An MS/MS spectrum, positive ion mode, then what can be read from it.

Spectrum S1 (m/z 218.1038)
218.1034 100 precursor
203.0802 10 C9H9N5O+•
183.1018 2
175.1191 2
165.0913 1
142.0863 2
138.0548 1 C5H6N4O+•
126.0551 2
120.0811 9 C8H10N+ (C2H2N4O lost)
113.0602 2
104.0533 2
99.0444 1
86.0970 4
86.0607 11 C4H8NO+
Annotation: Best ion formula, uncertain: C10H12N5O+. (p = 0.60). Observed at 2.8 min.

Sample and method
Source given for the study: environmental samples
Instrument: Q Exactive
Preparation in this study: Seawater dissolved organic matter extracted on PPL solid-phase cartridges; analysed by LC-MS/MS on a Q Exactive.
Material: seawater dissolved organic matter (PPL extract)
Extract: PPL solid phase extraction
Setting: coastal survey (SMART)
Project: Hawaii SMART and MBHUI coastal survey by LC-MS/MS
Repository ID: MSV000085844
